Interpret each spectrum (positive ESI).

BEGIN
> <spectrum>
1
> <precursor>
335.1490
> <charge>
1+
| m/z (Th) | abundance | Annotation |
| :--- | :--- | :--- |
| 119.0854 | 19 | C9H11+ |
| 159.0804 | 19 | C11H11O+ |
| 164.0705 | 100 |  |
| 173.0960 | 25 | C12H13O+ |
| 187.0753 | 20 | C12H11O2+ |
| 187.1116 | 18 | C13H15O+ |
| 189.0909 | 18 | C12H13O2+ |
| 196.0968 | 77 |  |
| 201.0909 | 32 | C13H13O2+ |
| 201.1275 | 20 | C14H17O+ |
| 215.0702 | 25 | C13H11O3+ |
| 215.1067 | 33 | C14H15O2+ |
| 229.0860 | 34 | C14H13O3+ |
| 229.1223 | 37 | C15H17O2+ |
| 243.1016 | 26 | C15H15O3+ (loss of C3H8O3) |
| 243.1378 | 19 | C16H19O2+ (loss of C2H4O4) |
| 247.0963 | 19 | C14H15O4+ (loss of C4H8O2) |
| 257.0809 | 19 | C15H13O4+ (loss of C3H10O2) |
| 257.1173 | 28 | C16H17O3+ (loss of C2H6O3) |
| 271.1331 | 25 | C17H19O3+ (loss of CH2O2 + H2O) |
| 275.0914 | 26 | C15H15O5+ (loss of C3H8O) |
| 275.1278 | 28 | C16H19O4+ (loss of C2H4O2) |
| 286.1078 | 19 |  |
| 289.1071 | 30 | C16H17O5+ (loss of C2H6O) |
| 289.1436 | 35 | C17H21O4+ (loss of CH2O2) |
| 303.1342 | 46 |  |
| 317.1388 | 28 | C18H21O5+ (loss of H2O) |
| 335.1492 | 55 | C18H23O6+ (precursor) |
END
Ion C18H23O6+, likely [M+H]+ of C18H22O6; structure open. (p = 0.82). Retention time: 5.1 min.

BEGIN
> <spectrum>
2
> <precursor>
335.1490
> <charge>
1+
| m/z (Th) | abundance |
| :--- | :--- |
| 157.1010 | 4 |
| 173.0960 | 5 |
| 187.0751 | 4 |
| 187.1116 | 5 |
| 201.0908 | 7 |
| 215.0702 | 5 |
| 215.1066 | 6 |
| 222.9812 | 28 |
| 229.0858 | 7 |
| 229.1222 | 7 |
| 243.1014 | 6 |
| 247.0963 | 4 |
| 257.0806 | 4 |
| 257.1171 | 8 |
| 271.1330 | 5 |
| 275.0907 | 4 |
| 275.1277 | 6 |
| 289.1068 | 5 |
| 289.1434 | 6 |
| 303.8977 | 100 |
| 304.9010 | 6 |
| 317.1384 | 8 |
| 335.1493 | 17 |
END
Ion formula probably C18H23O6+. Much of the strong signal is not assigned to this ion. Retention time: 5.3 min.

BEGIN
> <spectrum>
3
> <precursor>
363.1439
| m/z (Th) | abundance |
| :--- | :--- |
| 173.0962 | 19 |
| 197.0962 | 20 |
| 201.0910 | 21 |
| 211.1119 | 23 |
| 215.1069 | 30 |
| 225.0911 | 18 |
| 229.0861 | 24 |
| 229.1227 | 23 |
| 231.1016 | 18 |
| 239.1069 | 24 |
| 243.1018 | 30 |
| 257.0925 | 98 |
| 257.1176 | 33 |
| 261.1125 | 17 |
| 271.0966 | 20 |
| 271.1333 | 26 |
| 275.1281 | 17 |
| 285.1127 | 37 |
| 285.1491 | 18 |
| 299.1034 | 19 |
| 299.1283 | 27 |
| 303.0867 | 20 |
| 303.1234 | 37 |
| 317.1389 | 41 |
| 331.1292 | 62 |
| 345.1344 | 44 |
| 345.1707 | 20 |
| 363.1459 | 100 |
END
Mass differences fit CH2O2 to 317.1389, CH2O2 + H2O to 299.1283, C5H8O4 to 231.1016, C6H10O5 to 201.0910. Retention time: 5.1 min.

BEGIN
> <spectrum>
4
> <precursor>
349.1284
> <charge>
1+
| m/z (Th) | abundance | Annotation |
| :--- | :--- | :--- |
| 171.1165 | 26 | C13H15+ |
| 173.0959 | 31 | C12H13O+ |
| 185.0959 | 28 | C13H13O+ |
| 187.1115 | 27 | C13H15O+ |
| 197.0959 | 33 | C14H13O+ |
| 201.0907 | 44 | C13H13O2+ |
| 215.0701 | 24 | C13H11O3+ |
| 215.1065 | 43 | C14H15O2+ |
| 225.0908 | 29 | C15H13O2+ |
| 229.0857 | 39 | C14H13O3+ |
| 229.1220 | 48 | C15H17O2+ |
| 243.1012 | 56 | C15H15O3+ |
| 243.1378 | 26 | C16H19O2+ |
| 257.0805 | 25 | C15H13O4+ (loss of C3H8O3) |
| 257.1169 | 38 | C16H17O3+ (loss of C2H4O4) |
| 261.1117 | 28 | C15H17O4+ (loss of C3H4O3) |
| 271.0959 | 37 | C16H15O4+ (loss of C2H6O3) |
| 271.1082 | 30 |  |
| 271.1326 | 28 | C17H19O3+ (loss of CH2O4) |
| 275.1273 | 24 | C16H19O4+ (loss of C2H2O3) |
| 285.1120 | 34 | C17H17O4+ (loss of CH2O2 + H2O) |
| 285.1483 | 26 |  |
| 289.1068 | 42 | C16H17O5+ (loss of C2H4O2) |
| 303.1226 | 53 | C17H19O5+ (loss of CH2O2) |
| 317.1129 | 100 |  |
| 331.1178 | 46 | C18H19O6+ (loss of H2O) |
| 331.1541 | 34 |  |
| 349.1273 | 88 | C18H21O7+ (precursor) |
END
Ion C18H21O7+, likely [M+H]+ of C18H20O7; structure open. (p = 0.86). Retention time: 4.7 min.

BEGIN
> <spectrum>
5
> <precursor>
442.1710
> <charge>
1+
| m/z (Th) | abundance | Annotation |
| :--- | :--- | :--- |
| 287.1276 | 20 | C17H19O4+ |
| 301.1073 | 22 | C17H17O5+ |
| 301.1433 | 21 | C18H21O4+ |
| 315.1224 | 21 | C18H19O5+ |
| 319.1176 | 25 | C17H19O6+ |
| 329.1016 | 25 | C18H17O6+ |
| 329.1382 | 27 | C19H21O5+ |
| 333.1330 | 23 | C18H21O6+ |
| 347.1125 | 39 | C18H19O7+ (loss of C2H9NO3) |
| 347.1491 | 32 | C19H23O6+ (loss of CH5NO4) |
| 357.1332 | 23 |  |
| 361.1282 | 34 | C19H21O7+ (loss of CH7NO3) |
| 361.1645 | 42 |  |
| 365.1236 | 20 | C18H21O8+ (loss of C2H7NO2) |
| 375.1071 | 37 | C19H19O8+ (loss of CH9NO2) |
| 375.1438 | 32 |  |
| 379.1387 | 50 | C19H23O8+ (loss of CH5NO2) |
| 379.1749 | 26 |  |
| 389.1232 | 33 | C20H21O8+ (loss of 2 H2O + NH3) |
| 389.1593 | 58 |  |
| 393.1180 | 41 | C19H21O9+ (loss of CH7NO) |
| 393.1544 | 22 |  |
| 407.1336 | 98 | C20H23O9+ (loss of H2O + NH3) |
| 407.1698 | 100 |  |
| 410.1443 | 24 | C19H24NO9+ (loss of CH4O) |
| 425.1441 | 65 | C20H25O10+ (loss of NH3) |
| 425.1802 | 49 |  |
| 442.1697 | 43 | C20H28NO10+ (precursor) |
END
Composition C20H28NO10+; not identified further. (p = 0.99). Retention time: 5.3 min.

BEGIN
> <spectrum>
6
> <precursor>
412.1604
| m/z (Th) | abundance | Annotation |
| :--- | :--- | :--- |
| 82.0648 | 40 | C5H8N+ |
| 114.0909 | 23 | C6H12NO+ |
| 271.0966 | 16 | C16H15O4+ |
| 299.1278 | 18 | C18H19O4+ |
| 313.1071 | 20 | C18H17O5+ (loss of CH9NO4) |
| 313.1436 | 16 |  |
| 317.1019 | 23 | C17H17O6+ (loss of C2H9NO3) |
| 317.1384 | 20 | C18H21O5+ (loss of CH5NO4) |
| 331.1176 | 38 | C18H19O6+ (loss of CH7NO3) |
| 331.1540 | 32 |  |
| 334.1289 | 28 | C17H20NO6+ (loss of C2H6O3) |
| 335.1129 | 19 | C17H19O7+ (loss of C2H7NO2) |
| 345.0965 | 19 | C18H17O7+ (loss of CH9NO2) |
| 348.1091 | 16 |  |
| 349.1282 | 47 | C18H21O7+ (loss of CH5NO2) |
| 352.1390 | 28 | C17H22NO7+ (loss of C2H4O2) |
| 359.1123 | 31 | C19H19O7+ (loss of 2 H2O + NH3) |
| 359.1492 | 44 |  |
| 362.1240 | 32 |  |
| 363.1080 | 18 |  |
| 377.1233 | 84 | C19H21O8+ (loss of H2O + NH3) |
| 377.1593 | 71 |  |
| 380.1341 | 47 | C18H22NO8+ (loss of CH4O) |
| 394.1503 | 54 |  |
| 394.1865 | 22 |  |
| 395.1341 | 73 | C19H23O9+ (loss of NH3) |
| 395.1703 | 52 |  |
| 412.1595 | 100 | C19H26NO9+ (precursor) |
END
Ion formula probably C19H26NO9+. (p = 0.76). Retention time: 4.5 min.

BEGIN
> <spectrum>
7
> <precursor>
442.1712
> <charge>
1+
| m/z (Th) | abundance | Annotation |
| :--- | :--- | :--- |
| 243.1016 | 14 | C15H15O3+ |
| 257.1166 | 16 | C16H17O3+ |
| 261.1116 | 15 | C15H17O4+ |
| 271.0960 | 18 |  |
| 303.1228 | 24 | C17H19O5+ |
| 317.1018 | 21 | C17H17O6+ |
| 331.1176 | 32 | C18H19O6+ |
| 335.1127 | 24 | C17H19O7+ |
| 335.1488 | 17 | C18H23O6+ |
| 345.1328 | 24 | C19H21O6+ (loss of CH7NO4) |
| 349.0919 | 16 | C17H17O8+ (loss of C3H11NO2) |
| 349.1281 | 43 | C18H21O7+ (loss of C2H7NO3) |
| 359.1129 | 24 | C19H19O7+ (loss of CH9NO3) |
| 363.1068 | 20 | C18H19O8+ (loss of C2H9NO2) |
| 363.1436 | 46 | C19H23O7+ (loss of CH5NO3) |
| 367.1391 | 23 | C18H23O8+ (loss of C2H5NO2) |
| 377.1231 | 47 | C19H21O8+ (loss of CH7NO2) |
| 381.1177 | 20 | C18H21O9+ (loss of C2H7NO) |
| 381.1543 | 47 | C19H25O8+ (loss of CH3NO2) |
| 391.1024 | 16 |  |
| 391.1386 | 57 |  |
| 391.1749 | 25 |  |
| 395.1337 | 34 | C19H23O9+ (loss of CH5NO) |
| 409.1126 | 32 |  |
| 409.1493 | 100 |  |
| 409.1849 | 28 |  |
| 427.1236 | 24 |  |
| 427.1592 | 52 |  |
END
Ion formula probably C20H28NO10+. (p = 0.51). Retention time: 4.9 min.

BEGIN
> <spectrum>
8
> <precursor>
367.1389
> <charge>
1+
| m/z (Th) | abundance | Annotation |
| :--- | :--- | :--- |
| 109.0645 | 40 | C7H9O+ |
| 159.0802 | 48 | C11H11O+ |
| 163.0751 | 42 | C10H11O2+ |
| 173.0960 | 56 | C12H13O+ |
| 187.0752 | 48 | C12H11O2+ |
| 201.0910 | 77 | C13H13O2+ |
| 213.0909 | 39 | C14H13O2+ |
| 215.1064 | 58 | C14H15O2+ |
| 217.1221 | 44 | C14H17O2+ |
| 219.1013 | 49 | C13H15O3+ |
| 229.0860 | 61 | C14H13O3+ |
| 243.1017 | 65 | C15H15O3+ |
| 245.1172 | 39 | C15H17O3+ |
| 247.0963 | 61 | C14H15O4+ |
| 257.1170 | 59 | C16H17O3+ |
| 261.1121 | 83 | C15H17O4+ |
| 271.0963 | 61 | C16H15O4+ (loss of C2H8O4) |
| 275.0910 | 40 | C15H15O5+ (loss of C3H8O3) |
| 275.1278 | 47 | C16H19O4+ (loss of C2H4O4) |
| 285.1121 | 42 | C17H17O4+ (loss of CH6O4) |
| 289.1069 | 87 | C16H17O5+ (loss of C2H6O3) |
| 303.1227 | 79 | C17H19O5+ (loss of CH2O2 + H2O) |
| 321.1333 | 72 | C17H21O6+ (loss of CH2O2) |
| 331.1176 | 69 | C18H19O6+ (loss of 2 H2O) |
| 335.1239 | 100 |  |
| 335.1604 | 62 |  |
| 349.1283 | 71 | C18H21O7+ (loss of H2O) |
| 349.1435 | 40 |  |
END
Ion C18H23O8+, likely [M+H]+ of C18H22O8; structure open. (p = 0.93). Retention time: 4.5 min.

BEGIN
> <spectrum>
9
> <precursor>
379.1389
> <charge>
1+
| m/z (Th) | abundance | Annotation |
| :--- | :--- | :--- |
| 185.0960 | 20 | C13H13O+ |
| 201.0909 | 23 | C13H13O2+ |
| 213.0907 | 27 | C14H13O2+ |
| 215.1066 | 22 | C14H15O2+ |
| 217.0857 | 20 | C13H13O3+ |
| 227.1066 | 27 | C15H15O2+ |
| 229.1220 | 20 | C15H17O2+ |
| 231.1013 | 25 | C14H15O3+ |
| 241.0856 | 25 | C15H13O3+ |
| 241.1221 | 21 | C16H17O2+ |
| 245.1171 | 21 | C15H17O3+ |
| 255.1015 | 32 | C16H15O3+ |
| 259.0963 | 26 | C15H15O4+ |
| 269.1172 | 23 | C17H17O3+ |
| 273.1119 | 36 | C16H17O4+ |
| 283.0965 | 26 | C17H15O4+ (loss of C2H8O4) |
| 287.0913 | 21 | C16H15O5+ (loss of C3H8O3) |
| 287.1276 | 27 | C17H19O4+ (loss of C2H4O4) |
| 301.1071 | 33 | C17H17O5+ (loss of C2H6O3) |
| 315.1228 | 29 | C18H19O5+ (loss of CH2O2 + H2O) |
| 319.1169 | 21 | C17H19O6+ (loss of C2H4O2) |
| 333.1331 | 40 | C18H21O6+ (loss of CH2O2) |
| 343.1178 | 21 | C19H19O6+ (loss of 2 H2O) |
| 347.1241 | 27 |  |
| 347.1599 | 36 |  |
| 361.1292 | 44 |  |
| 361.1668 | 26 |  |
| 379.1403 | 100 | C19H23O8+ (precursor) |
END
Ion C19H23O8+, likely [M+H]+ of C19H22O8; structure open. (p = 0.80). Retention time: 4.6 min.

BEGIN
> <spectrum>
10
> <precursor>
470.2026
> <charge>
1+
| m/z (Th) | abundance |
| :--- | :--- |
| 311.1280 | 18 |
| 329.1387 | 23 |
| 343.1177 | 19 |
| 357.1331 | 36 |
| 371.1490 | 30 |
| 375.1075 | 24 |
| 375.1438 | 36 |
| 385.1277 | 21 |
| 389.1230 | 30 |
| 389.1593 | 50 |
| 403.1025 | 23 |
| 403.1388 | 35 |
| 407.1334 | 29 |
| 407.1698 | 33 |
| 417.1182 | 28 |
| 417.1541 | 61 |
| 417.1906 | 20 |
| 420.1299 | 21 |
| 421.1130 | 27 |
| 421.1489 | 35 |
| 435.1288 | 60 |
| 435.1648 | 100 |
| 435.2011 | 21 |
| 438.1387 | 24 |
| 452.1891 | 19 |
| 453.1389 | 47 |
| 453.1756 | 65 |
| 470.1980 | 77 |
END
Mass differences fit NH3 to 453.1756, H2O + NH3 to 435.1648. Formula candidates: C22H32NO10+, score 0.89. Under C22H32NO10+: fragments: 453.1756 C22H29O10+, 435.1648 C22H27O9+, 421.1489 C21H25O9+, 417.1541 C22H25O8+, 407.1698 C21H27O8+, 407.1334 C20H23O9+, 403.1388 C21H23O8+, 389.1593 C21H25O7+, 389.1230 C20H21O8+, 385.1277 C21H21O7+, 375.1438 C20H23O7+, 375.1075 C19H19O8+, 371.1490 C21H23O6+, 357.1331 C20H21O6+, 343.1177 C19H19O6+, 329.1387 C19H21O5+, 311.1280 C19H19O4+. Retention time: 5.0 min.

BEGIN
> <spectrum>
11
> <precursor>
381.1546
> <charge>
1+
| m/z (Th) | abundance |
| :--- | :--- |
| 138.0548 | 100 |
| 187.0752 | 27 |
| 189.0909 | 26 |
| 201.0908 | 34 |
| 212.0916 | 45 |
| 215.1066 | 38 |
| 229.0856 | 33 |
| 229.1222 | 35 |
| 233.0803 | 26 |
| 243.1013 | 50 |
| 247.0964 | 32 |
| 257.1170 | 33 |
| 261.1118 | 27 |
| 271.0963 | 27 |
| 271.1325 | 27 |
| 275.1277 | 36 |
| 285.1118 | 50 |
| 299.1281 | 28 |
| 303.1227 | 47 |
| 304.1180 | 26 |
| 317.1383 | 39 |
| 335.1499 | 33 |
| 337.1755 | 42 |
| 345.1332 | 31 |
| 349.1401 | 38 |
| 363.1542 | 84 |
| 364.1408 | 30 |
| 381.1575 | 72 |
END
Mass differences fit 2 H2O to 345.1332, CH2O2 + H2O to 317.1383, C6H12O6 to 201.0908. Low-mass fragments fit 138.0548 C7H8NO2+. Retention time: 4.9 min.

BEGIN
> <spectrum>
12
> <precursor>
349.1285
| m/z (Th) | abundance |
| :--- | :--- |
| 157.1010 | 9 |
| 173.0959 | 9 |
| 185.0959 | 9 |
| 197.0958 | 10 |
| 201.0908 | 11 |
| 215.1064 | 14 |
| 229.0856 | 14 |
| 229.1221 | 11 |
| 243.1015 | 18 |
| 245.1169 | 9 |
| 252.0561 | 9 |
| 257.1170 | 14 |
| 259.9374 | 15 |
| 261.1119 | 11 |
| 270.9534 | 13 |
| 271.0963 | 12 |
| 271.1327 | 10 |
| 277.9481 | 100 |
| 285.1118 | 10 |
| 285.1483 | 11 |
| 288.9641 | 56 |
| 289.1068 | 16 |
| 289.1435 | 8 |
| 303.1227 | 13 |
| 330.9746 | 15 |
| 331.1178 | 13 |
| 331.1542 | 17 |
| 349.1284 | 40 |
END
Ion formula probably C18H21O7+. Retention time: 5.1 min.

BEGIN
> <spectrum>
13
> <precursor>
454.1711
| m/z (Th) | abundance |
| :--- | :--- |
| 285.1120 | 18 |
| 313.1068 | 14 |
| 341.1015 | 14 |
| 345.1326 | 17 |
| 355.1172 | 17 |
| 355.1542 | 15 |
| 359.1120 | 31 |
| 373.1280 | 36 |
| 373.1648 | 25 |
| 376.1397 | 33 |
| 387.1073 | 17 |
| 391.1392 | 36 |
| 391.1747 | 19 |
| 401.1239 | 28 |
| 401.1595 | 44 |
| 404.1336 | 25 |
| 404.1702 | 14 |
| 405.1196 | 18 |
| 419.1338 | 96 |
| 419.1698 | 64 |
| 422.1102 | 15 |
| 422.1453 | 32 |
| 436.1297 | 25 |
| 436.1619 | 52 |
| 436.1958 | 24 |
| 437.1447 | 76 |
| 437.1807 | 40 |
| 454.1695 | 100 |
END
Composition C21H28NO10+; not identified further. Retention time: 4.6 min.

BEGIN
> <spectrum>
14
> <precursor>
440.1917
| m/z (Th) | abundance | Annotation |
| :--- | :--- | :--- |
| 285.1123 | 15 |  |
| 299.1281 | 19 | C18H19O4+ |
| 313.1071 | 13 | C18H17O5+ |
| 327.1225 | 23 | C19H19O5+ |
| 341.1392 | 14 |  |
| 345.0970 | 14 | C18H17O7+ (loss of C3H13NO2) |
| 345.1334 | 28 | C19H21O6+ (loss of C2H9NO3) |
| 359.1127 | 15 | C19H19O7+ (loss of C2H11NO2) |
| 359.1494 | 38 |  |
| 362.1265 | 16 |  |
| 363.1072 | 14 | C18H19O8+ (loss of C3H11NO) |
| 363.1439 | 16 | C19H23O7+ (loss of C2H7NO2) |
| 373.1285 | 16 | C20H21O7+ (loss of CH9NO2) |
| 377.1234 | 22 | C19H21O8+ (loss of C2H9NO) |
| 377.1598 | 26 | C20H25O7+ (loss of CH5NO2) |
| 387.1441 | 41 | C21H23O7+ (loss of 2 H2O + NH3) |
| 391.1391 | 21 | C20H23O8+ (loss of CH7NO) |
| 394.1507 | 15 |  |
| 405.1184 | 37 |  |
| 405.1544 | 100 | C21H25O8+ (loss of H2O + NH3) |
| 405.1896 | 16 |  |
| 408.1296 | 25 |  |
| 408.1660 | 21 |  |
| 422.1457 | 22 |  |
| 422.1817 | 35 |  |
| 423.1288 | 29 |  |
| 423.1653 | 71 | C21H27O9+ (loss of NH3) |
| 440.1911 | 83 | C21H30NO9+ (precursor) |
END
Ion C21H30NO9+, likely [M+NH4]+ of C21H26O9; structure open. (p = 0.86). Retention time: 4.9 min.

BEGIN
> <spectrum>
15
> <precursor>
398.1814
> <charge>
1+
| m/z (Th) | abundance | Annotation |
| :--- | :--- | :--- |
| 259.0963 | 25 |  |
| 259.1327 | 26 | C16H19O3+ |
| 261.1121 | 22 | C15H17O4+ |
| 277.1069 | 24 | C15H17O5+ |
| 287.0915 | 26 | C16H15O5+ |
| 287.1276 | 26 | C17H19O4+ |
| 291.1223 | 23 | C16H19O5+ |
| 301.1435 | 32 | C18H21O4+ (loss of CH7NO4) |
| 305.1018 | 41 | C16H17O6+ (loss of C3H11NO2) |
| 305.1379 | 40 | C17H21O5+ (loss of C2H7NO3) |
| 319.1174 | 33 | C17H19O6+ (loss of C2H9NO2) |
| 319.1538 | 58 | C18H23O5+ (loss of CH5NO3) |
| 323.1125 | 38 | C16H19O7+ (loss of C3H9NO) |
| 333.0965 | 35 |  |
| 333.1332 | 27 | C18H21O6+ (loss of CH7NO2) |
| 337.1279 | 70 | C17H21O7+ (loss of C2H7NO) |
| 337.1642 | 32 | C18H25O6+ (loss of CH3NO2) |
| 347.1124 | 35 |  |
| 347.1490 | 52 |  |
| 350.1236 | 22 | C17H20NO7+ (loss of C2H8O) |
| 351.1074 | 46 |  |
| 351.1441 | 20 | C18H23O7+ (loss of CH5NO) |
| 365.1230 | 92 |  |
| 365.1594 | 100 |  |
| 368.1341 | 39 | C17H22NO8+ (loss of C2H6) |
| 382.1489 | 24 | C18H24NO8+ (loss of CH4) |
| 383.1336 | 77 |  |
| 383.1695 | 56 |  |
END
Ion formula probably C19H28NO8+. (p = 0.88). Retention time: 5.0 min.

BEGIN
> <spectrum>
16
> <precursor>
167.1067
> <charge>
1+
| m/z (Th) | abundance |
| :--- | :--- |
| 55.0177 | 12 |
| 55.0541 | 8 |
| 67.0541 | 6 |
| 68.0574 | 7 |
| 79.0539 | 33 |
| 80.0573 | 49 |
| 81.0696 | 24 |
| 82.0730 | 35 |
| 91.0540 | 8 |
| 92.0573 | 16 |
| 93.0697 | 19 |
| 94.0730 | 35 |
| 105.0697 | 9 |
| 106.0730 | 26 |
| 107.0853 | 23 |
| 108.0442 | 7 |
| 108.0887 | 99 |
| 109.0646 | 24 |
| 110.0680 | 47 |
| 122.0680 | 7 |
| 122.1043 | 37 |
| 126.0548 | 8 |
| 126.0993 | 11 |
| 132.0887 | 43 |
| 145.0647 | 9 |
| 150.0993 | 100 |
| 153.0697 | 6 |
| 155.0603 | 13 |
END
Composition C10H15O2+; not identified further. May be an in-source fragment. Much of the strong signal is not assigned to this ion. Retention time: 4.9 min.

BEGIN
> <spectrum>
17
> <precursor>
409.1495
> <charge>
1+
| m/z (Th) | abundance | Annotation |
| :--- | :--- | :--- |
| 213.0909 | 19 | C14H13O2+ |
| 215.1064 | 22 | C14H15O2+ |
| 227.1066 | 22 | C15H15O2+ |
| 229.0858 | 19 | C14H13O3+ |
| 231.1016 | 18 | C14H15O3+ |
| 239.1067 | 20 | C16H15O2+ |
| 243.1016 | 26 | C15H15O3+ |
| 257.1170 | 28 | C16H17O3+ |
| 261.1120 | 18 | C15H17O4+ |
| 271.0964 | 31 | C16H15O4+ |
| 285.1118 | 28 | C17H17O4+ |
| 289.1068 | 23 | C16H17O5+ |
| 299.1278 | 26 | C18H19O4+ |
| 303.1228 | 33 | C17H19O5+ |
| 313.1072 | 24 | C18H17O5+ (loss of C2H8O4) |
| 317.1017 | 18 | C17H17O6+ (loss of C3H8O3) |
| 317.1383 | 20 | C18H21O5+ (loss of C2H4O4) |
| 331.1177 | 45 | C18H19O6+ (loss of C2H6O3) |
| 345.1332 | 32 | C19H21O6+ (loss of CH2O2 + H2O) |
| 349.1288 | 19 |  |
| 359.1128 | 26 | C19H19O7+ (loss of CH6O2) |
| 363.1438 | 43 | C19H23O7+ (loss of CH2O2) |
| 373.1283 | 28 | C20H21O7+ (loss of 2 H2O) |
| 377.1243 | 31 |  |
| 377.1707 | 27 |  |
| 391.1405 | 43 |  |
| 391.1765 | 24 |  |
| 409.1504 | 100 | C20H25O9+ (precursor) |
END
Ion C20H25O9+, likely [M+H]+ of C20H24O9; structure open. (p = 0.86). Retention time: 4.9 min.

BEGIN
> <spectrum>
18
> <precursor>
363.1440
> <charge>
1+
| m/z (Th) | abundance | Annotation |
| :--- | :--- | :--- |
| 114.0911 | 17 |  |
| 157.1012 | 16 | C12H13+ |
| 185.0960 | 16 | C13H13O+ |
| 201.0909 | 18 | C13H13O2+ |
| 203.1065 | 18 | C13H15O2+ |
| 211.1116 | 19 | C15H15O+ |
| 215.1066 | 33 | C14H15O2+ |
| 225.0910 | 18 | C15H13O2+ |
| 227.1067 | 17 | C15H15O2+ |
| 229.0859 | 19 | C14H13O3+ |
| 229.1223 | 29 | C15H17O2+ |
| 239.1065 | 23 | C16H15O2+ |
| 243.1013 | 30 | C15H15O3+ |
| 243.1379 | 19 | C16H19O2+ |
| 257.1172 | 36 | C16H17O3+ |
| 271.0959 | 21 | C16H15O4+ (loss of C3H8O3) |
| 271.1328 | 25 | C17H19O3+ (loss of C2H4O4) |
| 275.0911 | 16 | C15H15O5+ (loss of C4H8O2) |
| 275.1279 | 16 | C16H19O4+ (loss of C3H4O3) |
| 285.1118 | 29 | C17H17O4+ (loss of C2H6O3) |
| 299.1275 | 24 | C18H19O4+ (loss of CH2O2 + H2O) |
| 303.1228 | 38 | C17H19O5+ (loss of C2H4O2) |
| 317.1382 | 32 | C18H21O5+ (loss of CH2O2) |
| 327.1225 | 20 | C19H19O5+ (loss of 2 H2O) |
| 331.1289 | 23 |  |
| 345.1337 | 41 | C19H21O6+ (loss of H2O) |
| 345.1707 | 17 |  |
| 363.1450 | 100 | C19H23O7+ (precursor) |
END
Ion C19H23O7+, likely [M+H]+ of C19H22O7; structure open. (p = 0.88). Retention time: 4.9 min.

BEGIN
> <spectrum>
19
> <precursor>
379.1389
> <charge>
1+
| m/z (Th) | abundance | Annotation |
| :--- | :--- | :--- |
| 173.0961 | 20 | C12H13O+ |
| 201.0909 | 20 | C13H13O2+ |
| 213.0908 | 28 | C14H13O2+ |
| 215.1065 | 24 | C14H15O2+ |
| 217.0858 | 21 | C13H13O3+ |
| 227.1065 | 32 | C15H15O2+ |
| 229.1223 | 20 | C15H17O2+ |
| 231.1015 | 33 | C14H15O3+ |
| 241.0856 | 26 | C15H13O3+ |
| 241.1222 | 21 | C16H17O2+ |
| 245.1171 | 25 | C15H17O3+ |
| 255.1014 | 30 | C16H15O3+ |
| 257.1172 | 24 | C16H17O3+ |
| 259.0961 | 30 | C15H15O4+ |
| 259.1326 | 21 | C16H19O3+ |
| 273.1119 | 38 | C16H17O4+ |
| 283.0964 | 20 | C17H15O4+ (loss of C2H8O4) |
| 287.1277 | 22 | C17H19O4+ (loss of C2H4O4) |
| 301.1069 | 42 | C17H17O5+ (loss of C2H6O3) |
| 301.1434 | 22 | C18H21O4+ (loss of CH2O4) |
| 315.1230 | 30 | C18H19O5+ (loss of CH2O2 + H2O) |
| 319.1181 | 25 | C17H19O6+ (loss of C2H4O2) |
| 329.1023 | 20 | C18H17O6+ (loss of CH6O2) |
| 333.1334 | 32 | C18H21O6+ (loss of CH2O2) |
| 347.1240 | 27 |  |
| 361.1287 | 40 | C19H21O7+ (loss of H2O) |
| 361.1654 | 37 |  |
| 379.1387 | 100 | C19H23O8+ (precursor) |
END
Ion C19H23O8+, likely [M+H]+ of C19H22O8; structure open. (p = 0.82). Retention time: 5.0 min.

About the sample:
Acquired on: Orbitrap Fusion Lumos
Material: marine dissolved organic matter
Method: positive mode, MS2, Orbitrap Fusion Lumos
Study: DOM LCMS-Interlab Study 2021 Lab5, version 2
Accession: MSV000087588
